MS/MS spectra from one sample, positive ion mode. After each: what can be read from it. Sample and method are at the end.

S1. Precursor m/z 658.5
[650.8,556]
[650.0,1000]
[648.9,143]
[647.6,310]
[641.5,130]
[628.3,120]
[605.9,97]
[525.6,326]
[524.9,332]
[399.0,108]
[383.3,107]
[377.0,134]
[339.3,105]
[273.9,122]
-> Likely inorganic or metal-containing ion. Confidence 0.65. RT = 48.7 min

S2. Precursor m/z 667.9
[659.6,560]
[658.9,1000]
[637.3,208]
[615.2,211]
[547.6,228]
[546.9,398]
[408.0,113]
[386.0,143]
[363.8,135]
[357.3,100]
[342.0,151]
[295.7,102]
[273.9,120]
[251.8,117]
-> Likely inorganic or metal-containing ion. Confidence 0.65. RT = 50.4 min

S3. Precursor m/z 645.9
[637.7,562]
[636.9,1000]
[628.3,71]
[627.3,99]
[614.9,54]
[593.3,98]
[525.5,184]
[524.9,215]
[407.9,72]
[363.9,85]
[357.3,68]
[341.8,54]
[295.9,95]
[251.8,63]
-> Likely inorganic or metal-containing ion. Confidence 0.65. RT = 48.4 min

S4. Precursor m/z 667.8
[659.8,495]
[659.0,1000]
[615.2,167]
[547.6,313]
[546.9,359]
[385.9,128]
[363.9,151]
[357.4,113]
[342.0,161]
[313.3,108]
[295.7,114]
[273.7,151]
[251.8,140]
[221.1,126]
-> Likely inorganic or metal-containing ion. Confidence 0.65. RT = 50.6 min

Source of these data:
Organism or sample type: Natrarchaeobius chitinivorans
Mass spectrometer: LTQ XL
Study design: Intact polar lipids of halo(alkali)philic archaea from hypersaline lakes were profiled, one run per strain. The design is a survey of lipid composition across species, with no experimental treatment.
This injection: material: archaeal biomass lipid extract; setting: hypersaline lake isolate
Project: Lipidome of archaea From Hypersaline Lakes2
Tags: amylolytic natronoarchaea, sulfur-respiring haloarchaea, hypersaline lakes, lipids, archaea
